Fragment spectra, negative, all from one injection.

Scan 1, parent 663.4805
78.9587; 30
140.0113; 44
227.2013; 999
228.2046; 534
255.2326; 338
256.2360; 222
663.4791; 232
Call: [M-H]- of PE 30:0, C35H70NO8P. What was isolated is the M+1 isotope of that ion. Retention 1.7 min. Energy setting: 35.

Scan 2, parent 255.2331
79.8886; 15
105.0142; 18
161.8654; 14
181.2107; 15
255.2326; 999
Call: Ion formula probably C16H31O2-. Possibly formed in the source. Retention 1.8 min. Energy setting: 35.

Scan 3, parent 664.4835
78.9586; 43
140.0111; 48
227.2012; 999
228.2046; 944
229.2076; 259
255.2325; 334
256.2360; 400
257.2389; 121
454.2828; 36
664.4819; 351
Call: Ion formula probably C35H69NO8P-. What was isolated is the M+2 isotope of that ion. Retention 1.8 min. Energy setting: 35.

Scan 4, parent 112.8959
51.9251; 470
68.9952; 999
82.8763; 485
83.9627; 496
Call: Likely inorganic or metal-containing ion. Retention 1.8 min. Energy setting: 35.

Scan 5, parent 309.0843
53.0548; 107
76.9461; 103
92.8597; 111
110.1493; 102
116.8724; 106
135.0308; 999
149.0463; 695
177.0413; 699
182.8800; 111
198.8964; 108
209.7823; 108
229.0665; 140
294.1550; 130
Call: Ion C12H13N4O6-, likely [M-H]- of C12H14N4O6; structure open. A better scan would help confirm this. Retention 1.8 min. Energy setting: 35.
Peaks: 135.0308 = C5H3N4O-; 149.0463 = C6H5N4O-; 177.0413 = C7H5N4O2-

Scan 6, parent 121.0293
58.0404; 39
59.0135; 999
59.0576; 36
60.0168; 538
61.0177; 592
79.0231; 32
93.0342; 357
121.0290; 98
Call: Ion C7H5O2-, likely [M-H]- of C7H6O2; structure open. Retention 1.8 min. Energy setting: 35.

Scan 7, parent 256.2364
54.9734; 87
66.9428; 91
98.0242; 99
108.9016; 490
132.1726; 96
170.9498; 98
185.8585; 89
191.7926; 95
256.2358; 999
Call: Ion formula probably C16H31O2-. What was isolated is the M+1 isotope of that ion. Retention 1.8 min. Energy setting: 35.

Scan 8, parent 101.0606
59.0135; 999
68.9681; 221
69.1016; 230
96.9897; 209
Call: Ion C5H9O2-, likely [M-H]- of C5H10O2; structure open. A better scan would help confirm this. Retention 1.8 min. Energy setting: 35.
Peaks: 59.0135 = C2H3O2- (loss of C3H6)

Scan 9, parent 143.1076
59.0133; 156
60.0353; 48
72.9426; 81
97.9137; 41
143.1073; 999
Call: Ion C8H15O2-, likely [M-H]- of C8H16O2; structure open. Retention 1.8 min. Energy setting: 35.

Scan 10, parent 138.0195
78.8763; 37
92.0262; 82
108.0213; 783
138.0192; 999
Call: Ion C6H4NO3-, likely [M-H]- of C6H5NO3; structure open. Retention 1.8 min. Energy setting: 35.

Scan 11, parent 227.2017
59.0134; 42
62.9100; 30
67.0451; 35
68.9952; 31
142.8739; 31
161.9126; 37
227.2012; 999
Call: The ion is C14H27O2-. Possibly formed in the source. Retention 1.8 min. Energy setting: 35.

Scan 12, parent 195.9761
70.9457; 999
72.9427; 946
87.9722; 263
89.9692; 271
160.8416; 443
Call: Likely inorganic or metal-containing ion. Retention 1.8 min. Energy setting: 35.

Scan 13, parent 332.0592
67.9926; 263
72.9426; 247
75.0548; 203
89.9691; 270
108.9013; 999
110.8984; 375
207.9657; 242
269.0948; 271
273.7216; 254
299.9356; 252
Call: Likely inorganic or metal-containing ion. Retention 1.8 min. Energy setting: 35.

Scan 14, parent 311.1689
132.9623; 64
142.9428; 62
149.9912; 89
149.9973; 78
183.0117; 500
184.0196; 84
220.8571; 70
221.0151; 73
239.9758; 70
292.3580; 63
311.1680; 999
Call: Ion C17H27O3S-, likely [M-H]- of C17H28O3S; structure open. Class: Benzene and substituted derivatives. A better scan would help confirm this. Retention 1.8 min. Energy setting: 35.
Possible structures for C17H28O3S [M-H]- (probability): 4-undecan-3-ylbenzenesulfonic acid, CCCCCCCCC(CC)c1ccc(S(=O)(=O)O)cc1: 0.05; C11-LAS, CCCCCCC(CCCC)c1ccc(S(=O)(=O)O)cc1: 0.05; 4-undecan-4-ylbenzenesulfonic acid, CCCCCCCC(CCC)c1ccc(S(=O)(=O)O)cc1 (in silico): 0.03; 4-undecylbenzenesulfonic acid, CCCCCCCCCCCc1ccc(S(=O)(=O)O)cc1: 0.03; something else: 0.84
Peaks: 183.0117 = C8H7O3S-; 184.0196 = C8H8O3S-•; 311.1680 = C17H27O3S- precursor

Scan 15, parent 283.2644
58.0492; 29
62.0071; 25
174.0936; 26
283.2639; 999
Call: Ion formula probably C18H35O2-. Retention 1.8 min. Energy setting: 35.

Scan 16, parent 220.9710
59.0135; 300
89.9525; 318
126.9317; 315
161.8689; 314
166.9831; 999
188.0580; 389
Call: Likely inorganic or metal-containing ion. Retention 1.8 min. Energy setting: 35.

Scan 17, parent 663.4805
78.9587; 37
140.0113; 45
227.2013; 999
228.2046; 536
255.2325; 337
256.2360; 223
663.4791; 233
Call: [M-H]- of PE 30:0, C35H70NO8P. What was isolated is the M+1 isotope of that ion. Retention 1.9 min. Energy setting: 35.

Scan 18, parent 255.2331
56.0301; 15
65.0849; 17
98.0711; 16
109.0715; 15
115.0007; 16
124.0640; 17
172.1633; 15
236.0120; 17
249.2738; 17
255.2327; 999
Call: Ion formula probably C16H31O2-. Possibly formed in the source. Retention 1.9 min. Energy setting: 35.

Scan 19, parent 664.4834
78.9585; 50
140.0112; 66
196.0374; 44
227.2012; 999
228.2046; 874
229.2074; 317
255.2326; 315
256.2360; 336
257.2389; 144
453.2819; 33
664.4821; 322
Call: Ion formula probably C35H69NO8P-. What was isolated is the M+2 isotope of that ion. Retention 1.9 min. Energy setting: 35.

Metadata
Species: Vibrio cholerae
Instrument: Thermo Fusion Orbitrap
Method: hilic neg
Strain: N16961 background
Material: bacterial cells
Run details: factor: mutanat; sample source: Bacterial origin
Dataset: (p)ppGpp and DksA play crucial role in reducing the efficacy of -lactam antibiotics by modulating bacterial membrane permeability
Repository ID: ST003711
